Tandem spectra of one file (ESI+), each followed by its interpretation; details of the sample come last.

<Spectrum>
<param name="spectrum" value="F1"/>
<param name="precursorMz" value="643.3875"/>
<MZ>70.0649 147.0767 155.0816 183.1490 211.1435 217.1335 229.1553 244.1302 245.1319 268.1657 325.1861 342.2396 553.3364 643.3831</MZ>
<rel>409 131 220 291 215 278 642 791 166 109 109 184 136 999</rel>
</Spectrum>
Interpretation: Low-mass fragments fit 70.0649 C4H8N+. Possible markers: 70.0649 (proline immonium). RT = 399 s

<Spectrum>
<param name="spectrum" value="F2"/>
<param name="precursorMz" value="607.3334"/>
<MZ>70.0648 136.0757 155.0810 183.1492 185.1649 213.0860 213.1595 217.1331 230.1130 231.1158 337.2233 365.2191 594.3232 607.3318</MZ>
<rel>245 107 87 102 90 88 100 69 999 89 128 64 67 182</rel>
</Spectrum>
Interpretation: Low-mass fragments fit 136.0757 C8H10NO+, 70.0648 C4H8N+. Possible markers: 70.0648 (proline immonium). RT = 403 s

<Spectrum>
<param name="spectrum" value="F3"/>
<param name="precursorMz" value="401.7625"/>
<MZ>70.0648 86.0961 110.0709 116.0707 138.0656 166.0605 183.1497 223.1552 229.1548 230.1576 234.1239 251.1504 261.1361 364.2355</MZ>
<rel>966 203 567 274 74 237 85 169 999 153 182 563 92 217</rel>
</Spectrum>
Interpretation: Low-mass fragments fit 138.0656 C6H8N3O+, 116.0707 C5H10NO2+, 110.0709 C5H8N3+, 86.0961 C5H12N+, 70.0648 C4H8N+. Possible markers: 110.0709 (histidine immonium), 86.0961 (leucine or isoleucine immonium), 70.0648 (proline immonium). RT = 410 s

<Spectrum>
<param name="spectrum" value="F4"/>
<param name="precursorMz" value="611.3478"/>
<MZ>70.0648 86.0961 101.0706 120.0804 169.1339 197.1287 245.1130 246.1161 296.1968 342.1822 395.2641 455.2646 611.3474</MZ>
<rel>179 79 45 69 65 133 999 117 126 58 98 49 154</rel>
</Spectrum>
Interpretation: Low-mass fragments fit 169.1339 C9H17N2O+, 120.0804 C8H10N+, 86.0961 C5H12N+, 70.0648 C4H8N+. Possible markers: 70.0648 (proline immonium). RT = 414 s

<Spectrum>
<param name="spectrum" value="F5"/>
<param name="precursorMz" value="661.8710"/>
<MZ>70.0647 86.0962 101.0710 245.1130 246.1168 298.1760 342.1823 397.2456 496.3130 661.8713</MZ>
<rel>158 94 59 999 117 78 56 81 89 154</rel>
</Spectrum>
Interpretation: Low-mass fragments fit 101.0710 C4H9N2O+, 86.0962 C5H12N+, 70.0647 C4H8N+. Possible markers: 70.0647 (proline immonium). RT = 416 s

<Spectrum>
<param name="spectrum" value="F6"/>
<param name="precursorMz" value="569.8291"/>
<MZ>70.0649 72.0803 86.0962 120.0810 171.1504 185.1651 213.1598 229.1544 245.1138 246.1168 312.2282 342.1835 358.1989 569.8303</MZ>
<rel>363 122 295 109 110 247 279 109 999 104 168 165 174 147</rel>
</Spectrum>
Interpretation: Low-mass fragments fit 120.0810 C8H10N+, 86.0962 C5H12N+, 72.0803 C4H10N+, 70.0649 C4H8N+. Possible markers: 86.0962 (leucine or isoleucine immonium), 70.0649 (proline immonium). RT = 419 s

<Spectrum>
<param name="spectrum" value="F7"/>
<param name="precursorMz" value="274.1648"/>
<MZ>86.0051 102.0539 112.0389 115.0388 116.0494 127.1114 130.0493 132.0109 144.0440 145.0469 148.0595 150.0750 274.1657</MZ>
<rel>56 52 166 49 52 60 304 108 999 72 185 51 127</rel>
<assignment>"" "C4H8NO2+" "C5H6NO2+" "C5H7O3+" "C8H6N+" "C8H15O+" "C5H8NO3+" "" "C9H6NO+" "" "C5H10NO4+" "C5H12NO4+" "C13H24NO5+ precursor"</assignment>
</Spectrum>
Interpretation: Likely formula C13H23NO5 ([M+H]+, ion C13H24NO5+). Class: Carboxylic acids and derivatives. RT = 423 s.
Ranked candidates for C13H23NO5 [M+H]+: Glu-C8:0, CCCCCCCC(=O)NC(CCC(=O)O)C(=O)O 27%; other 73%

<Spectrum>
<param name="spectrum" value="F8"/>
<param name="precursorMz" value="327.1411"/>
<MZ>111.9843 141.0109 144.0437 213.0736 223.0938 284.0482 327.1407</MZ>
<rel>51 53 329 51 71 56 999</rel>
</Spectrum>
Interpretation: The ion is C14H24NaO7+. This scan alone may not settle the call. RT = 426 s

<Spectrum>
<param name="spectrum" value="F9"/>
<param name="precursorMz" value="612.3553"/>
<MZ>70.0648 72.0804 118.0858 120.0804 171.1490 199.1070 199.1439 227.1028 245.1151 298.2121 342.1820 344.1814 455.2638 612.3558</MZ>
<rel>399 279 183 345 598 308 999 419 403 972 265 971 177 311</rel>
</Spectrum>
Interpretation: Low-mass fragments fit 171.1490 C9H19N2O+, 120.0804 C8H10N+, 118.0858 C5H12NO2+, 72.0804 C4H10N+, 70.0648 C4H8N+. Possible markers: 120.0804 (phenylalanine immonium), 70.0648 (proline immonium). RT = 428 s

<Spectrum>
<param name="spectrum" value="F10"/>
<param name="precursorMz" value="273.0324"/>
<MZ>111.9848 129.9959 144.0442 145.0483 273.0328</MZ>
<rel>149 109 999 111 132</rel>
<assignment>"C4H2NOS+" "C4H4NO2S+ (*c1nc(C(=O)O)cs1)" "C9H6NO+ (*C(=O)c1c[nH]c2ccccc12)" "" "C13H9N2O3S+ precursor"</assignment>
</Spectrum>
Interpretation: [M+H]+ of C13H8N2O3S, probably Indolokine A5, O=C(O)c1csc(C(=O)c2c[nH]c3ccccc23)n1. Class: Indoles and derivatives. RT = 430 s.
Ranked candidates for C13H8N2O3S [M+H]+: Indolokine A5, O=C(O)c1csc(C(=O)c2c[nH]c3ccccc23)n1 74%; 1H-indole-3-carbonyl 1,3-thiazole-4-carboxylate, O=C(OC(=O)c1c[nH]c2ccccc12)c1cscn1 3%; other 23%

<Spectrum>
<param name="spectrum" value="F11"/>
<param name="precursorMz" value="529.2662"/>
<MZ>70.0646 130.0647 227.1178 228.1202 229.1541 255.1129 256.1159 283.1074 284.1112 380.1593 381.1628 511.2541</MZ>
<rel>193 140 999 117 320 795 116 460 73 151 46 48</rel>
<assignment>"C4H8N+" "C9H8N+" "C14H15N2O+" "" "C11H21N2O3+" "C15H15N2O2+" "" "C16H15N2O3+" "" "C21H22N3O4+" "" "C27H35N4O6+ (loss of H2O)"</assignment>
</Spectrum>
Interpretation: Best ion formula, uncertain: C27H37N4O7+. This ion alone may not settle the call. RT = 432 s

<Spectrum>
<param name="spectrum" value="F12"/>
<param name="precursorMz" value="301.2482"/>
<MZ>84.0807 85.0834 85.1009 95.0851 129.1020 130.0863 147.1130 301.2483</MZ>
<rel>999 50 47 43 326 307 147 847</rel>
<assignment>"C5H10N+" "" "C6H13+" "C7H11+" "C6H13N2O+" "C6H12NO2+" "C6H15N2O2+" "C16H33N2O3+ precursor"</assignment>
</Spectrum>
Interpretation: Tentatively Lys-C10:0, CCCCCCCCCC(=O)NC(CCCCN)C(=O)O (C16H32N2O3, [M+H]+). Class: Carboxylic acids and derivatives. RT = 434 s.
Ranked candidates for C16H32N2O3 [M+H]+: Lys-C10:0, CCCCCCCCCC(=O)NC(CCCCN)C(=O)O 66%; other 34%

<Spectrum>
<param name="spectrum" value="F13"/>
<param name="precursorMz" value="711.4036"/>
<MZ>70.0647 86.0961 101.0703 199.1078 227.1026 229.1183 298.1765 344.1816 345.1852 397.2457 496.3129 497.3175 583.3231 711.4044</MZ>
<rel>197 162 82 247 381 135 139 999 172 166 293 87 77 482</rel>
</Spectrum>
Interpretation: Low-mass fragments fit 101.0703 C4H9N2O+, 86.0961 C5H12N+, 70.0647 C4H8N+. Possible markers: 86.0961 (leucine or isoleucine immonium), 70.0647 (proline immonium). RT = 437 s

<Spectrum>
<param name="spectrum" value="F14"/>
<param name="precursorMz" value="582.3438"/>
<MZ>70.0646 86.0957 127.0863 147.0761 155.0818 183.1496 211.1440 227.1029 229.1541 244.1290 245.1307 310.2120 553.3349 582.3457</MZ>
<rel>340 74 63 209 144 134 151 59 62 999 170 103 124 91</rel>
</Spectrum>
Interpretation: Low-mass fragments fit 147.0761 C5H11N2O3+, 127.0863 C6H11N2O+, 86.0957 C5H12N+, 70.0646 C4H8N+. Possible markers: 70.0646 (proline immonium). RT = 438 s

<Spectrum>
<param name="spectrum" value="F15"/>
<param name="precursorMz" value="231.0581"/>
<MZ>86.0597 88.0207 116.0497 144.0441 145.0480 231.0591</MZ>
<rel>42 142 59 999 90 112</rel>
<assignment>"" "C3H6NS+" "C8H6N+" "C9H6NO+ (loss of C3H5NS)" "" "C12H11N2OS+ precursor"</assignment>
</Spectrum>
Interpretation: Tentatively 3-(4,5-dihydro-1,3-thiazole-2-carbonyl)-1H-indole, O=C(C1=NCCS1)c1c[nH]c2ccccc12 (C12H10N2OS, [M+H]+). Class: Indoles and derivatives. RT = 441 s.
Ranked candidates for C12H10N2OS [M+H]+: 3-(4,5-dihydro-1,3-thiazole-2-carbonyl)-1H-indole, O=C(C1=NCCS1)c1c[nH]c2ccccc12 56%; other 44%

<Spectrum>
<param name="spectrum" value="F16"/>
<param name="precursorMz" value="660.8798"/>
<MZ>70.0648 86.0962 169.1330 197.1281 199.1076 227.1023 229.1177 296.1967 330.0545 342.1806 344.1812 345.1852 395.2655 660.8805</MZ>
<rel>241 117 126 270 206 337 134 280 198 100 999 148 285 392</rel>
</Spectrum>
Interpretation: Low-mass fragments fit 86.0962 C5H12N+, 70.0648 C4H8N+. Possible markers: 70.0648 (proline immonium). RT = 441 s

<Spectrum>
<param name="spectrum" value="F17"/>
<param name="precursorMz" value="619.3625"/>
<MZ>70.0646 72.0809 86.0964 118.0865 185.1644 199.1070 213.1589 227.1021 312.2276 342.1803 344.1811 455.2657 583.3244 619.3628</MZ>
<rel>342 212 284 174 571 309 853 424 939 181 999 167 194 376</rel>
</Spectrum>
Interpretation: Low-mass fragments fit 118.0865 C5H12NO2+, 86.0964 C5H12N+, 72.0809 C4H10N+, 70.0646 C4H8N+. Possible markers: 86.0964 (leucine or isoleucine immonium), 70.0646 (proline immonium). RT = 448 s

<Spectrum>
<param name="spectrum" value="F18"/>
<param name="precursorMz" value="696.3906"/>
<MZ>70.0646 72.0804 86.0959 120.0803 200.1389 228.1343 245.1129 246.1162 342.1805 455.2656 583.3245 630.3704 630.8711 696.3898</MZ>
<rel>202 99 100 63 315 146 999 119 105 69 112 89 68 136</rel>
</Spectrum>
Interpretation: Low-mass fragments fit 120.0803 C8H10N+, 86.0959 C5H12N+, 72.0804 C4H10N+, 70.0646 C4H8N+. Possible markers: 70.0646 (proline immonium). RT = 457 s

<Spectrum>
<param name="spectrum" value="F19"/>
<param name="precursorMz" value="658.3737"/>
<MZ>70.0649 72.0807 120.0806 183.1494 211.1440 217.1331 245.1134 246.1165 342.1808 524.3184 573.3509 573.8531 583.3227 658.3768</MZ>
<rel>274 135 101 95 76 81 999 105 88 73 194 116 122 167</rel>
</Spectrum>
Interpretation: Low-mass fragments fit 120.0806 C8H10N+, 72.0807 C4H10N+, 70.0649 C4H8N+. Possible markers: 70.0649 (proline immonium). RT = 461 s

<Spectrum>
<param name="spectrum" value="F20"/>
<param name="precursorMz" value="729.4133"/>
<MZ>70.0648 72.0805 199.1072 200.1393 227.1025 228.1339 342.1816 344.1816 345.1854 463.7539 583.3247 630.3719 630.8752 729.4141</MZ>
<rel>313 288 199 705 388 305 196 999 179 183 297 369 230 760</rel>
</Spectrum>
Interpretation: Low-mass fragments fit 72.0805 C4H10N+, 70.0648 C4H8N+. Possible markers: 70.0648 (proline immonium). RT = 472 s

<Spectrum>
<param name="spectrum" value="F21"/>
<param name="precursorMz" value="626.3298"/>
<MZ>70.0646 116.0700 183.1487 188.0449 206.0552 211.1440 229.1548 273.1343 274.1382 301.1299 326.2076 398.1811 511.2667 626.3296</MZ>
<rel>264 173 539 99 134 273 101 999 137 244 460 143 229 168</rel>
<assignment>"C4H8N+" "C5H10NO2+" "C10H19N2O+" "C9H6N3O2+" "C9H8N3O3+" "C11H19N2O2+" "C11H21N2O3+" "C14H17N4O2+" "" "" "" "C20H24N5O4+" "" "C31H44N7O7+ precursor"</assignment>
</Spectrum>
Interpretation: Likely formula C31H43N7O7 ([M+H]+, ion C31H44N7O7+). RT = 474 s

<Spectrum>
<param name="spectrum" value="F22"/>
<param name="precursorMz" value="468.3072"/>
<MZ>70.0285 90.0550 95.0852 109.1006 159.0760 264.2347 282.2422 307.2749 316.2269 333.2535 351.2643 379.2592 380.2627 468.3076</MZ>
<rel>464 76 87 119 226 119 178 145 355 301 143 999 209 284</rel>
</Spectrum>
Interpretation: Formula candidates: C22H47NO7P+ (87% of fragment height). Under C22H47NO7P+: peaks explained: 379.2592 C19H40O5P+, 351.2643 C18H40O4P+, 333.2535 C18H38O3P+, 316.2269 C20H30NO2+, 282.2422 C17H32NO2+, 109.1006 C8H13+, 95.0852 C7H11+, 90.0550 C3H8NO2+, 70.0285 C3H4NO+. RT = 494 s

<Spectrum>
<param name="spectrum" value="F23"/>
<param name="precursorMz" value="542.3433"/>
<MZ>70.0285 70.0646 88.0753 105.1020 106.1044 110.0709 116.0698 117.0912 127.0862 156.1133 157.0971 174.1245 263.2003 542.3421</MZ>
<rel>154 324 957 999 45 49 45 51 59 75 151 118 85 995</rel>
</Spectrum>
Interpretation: Low-mass fragments fit 127.0862 C6H11N2O+, 117.0912 C6H13O2+, 105.1020 C4H13N2O+, 88.0753 C4H10NO+, 70.0646 C4H8N+, 70.0285 C3H4NO+. Possible markers: 70.0646 (proline immonium). Formula candidates: C27H48N3O8+ (93% of fragment height). RT = 512 s

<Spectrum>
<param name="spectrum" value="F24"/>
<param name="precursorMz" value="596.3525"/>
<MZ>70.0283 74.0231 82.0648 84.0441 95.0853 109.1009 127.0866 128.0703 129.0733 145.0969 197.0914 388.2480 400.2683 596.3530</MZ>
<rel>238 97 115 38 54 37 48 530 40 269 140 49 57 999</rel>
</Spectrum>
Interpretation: Low-mass fragments fit 145.0969 C6H13N2O2+, 128.0703 C6H10NO2+, 127.0866 C6H11N2O+, 109.1009 C8H13+, 95.0853 C7H11+, 84.0441 C4H6NO+, 82.0648 C5H8N+, 74.0231 C2H4NO2+, 70.0283 C3H4NO+. Formula candidates: C30H50N3O9+ (91% of fragment height). RT = 513 s

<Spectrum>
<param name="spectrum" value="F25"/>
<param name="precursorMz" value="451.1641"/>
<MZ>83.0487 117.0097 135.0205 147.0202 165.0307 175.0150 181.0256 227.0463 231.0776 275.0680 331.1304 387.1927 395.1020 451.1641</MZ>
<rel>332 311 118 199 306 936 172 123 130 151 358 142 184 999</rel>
<assignment>"C5H7O+" "" "C4H8O3P+" "C5H8O3P+" "C5H10O4P+" "C6H8O4P+" "C5H10O5P+" "C10H12O4P+" "C10H16O4P+" "" "" "" "C15H25O8P2+ (loss of C4H8)" "C19H33O8P2+ precursor"</assignment>
</Spectrum>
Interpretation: Best ion formula, uncertain: C19H33O8P2+. RT = 522 s

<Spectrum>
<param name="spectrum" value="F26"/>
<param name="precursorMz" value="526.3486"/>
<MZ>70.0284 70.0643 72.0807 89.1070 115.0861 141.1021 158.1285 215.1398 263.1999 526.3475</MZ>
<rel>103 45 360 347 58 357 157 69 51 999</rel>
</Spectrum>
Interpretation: Low-mass fragments fit 141.1021 C7H13N2O+, 115.0861 C5H11N2O+, 89.1070 C4H13N2+, 72.0807 C4H10N+, 70.0643 C4H8N+, 70.0284 C3H4NO+. Formula candidates: C27H48N3O7+ (92% of fragment height). RT = 525 s

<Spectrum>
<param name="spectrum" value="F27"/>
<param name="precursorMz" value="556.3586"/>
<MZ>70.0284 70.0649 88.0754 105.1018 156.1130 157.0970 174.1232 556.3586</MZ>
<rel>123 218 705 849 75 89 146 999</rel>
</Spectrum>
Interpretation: Low-mass fragments fit 157.0970 C7H13N2O2+, 105.1018 C4H13N2O+, 88.0754 C4H10NO+, 70.0649 C4H8N+, 70.0284 C3H4NO+. Possible markers: 70.0649 (proline immonium). Formula candidates: C28H50N3O8+ (86% of fragment height). RT = 527 s

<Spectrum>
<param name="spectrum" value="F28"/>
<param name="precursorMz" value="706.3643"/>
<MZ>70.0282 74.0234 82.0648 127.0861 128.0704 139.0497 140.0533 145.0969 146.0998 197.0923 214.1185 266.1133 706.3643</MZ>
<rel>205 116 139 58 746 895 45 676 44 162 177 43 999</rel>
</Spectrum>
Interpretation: Low-mass fragments fit 145.0969 C6H13N2O2+, 139.0497 C6H7N2O2+, 128.0704 C6H10NO2+, 82.0648 C5H8N+, 74.0234 C2H4NO2+, 70.0282 C3H4NO+. RT = 528 s

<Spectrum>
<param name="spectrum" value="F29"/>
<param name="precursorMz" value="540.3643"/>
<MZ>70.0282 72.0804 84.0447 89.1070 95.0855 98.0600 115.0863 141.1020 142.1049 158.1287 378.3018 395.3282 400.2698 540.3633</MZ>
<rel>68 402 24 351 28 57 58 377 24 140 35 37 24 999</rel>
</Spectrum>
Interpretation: Low-mass fragments fit 141.1020 C7H13N2O+, 115.0863 C5H11N2O+, 98.0600 C5H8NO+, 95.0855 C7H11+, 89.1070 C4H13N2+, 84.0447 C4H6NO+, 72.0804 C4H10N+, 70.0282 C3H4NO+. Formula candidates: C28H50N3O7+ (89% of fragment height). RT = 540 s

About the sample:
Organism or sample type: Burkholderia cenocepacia
Instrument: impact II
Preparation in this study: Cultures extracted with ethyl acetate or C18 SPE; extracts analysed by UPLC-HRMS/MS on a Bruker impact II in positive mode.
Method: positive mode, impact II
Extract: C18 SPE
Strain: J2315
Medium: M9 minimal medium
Data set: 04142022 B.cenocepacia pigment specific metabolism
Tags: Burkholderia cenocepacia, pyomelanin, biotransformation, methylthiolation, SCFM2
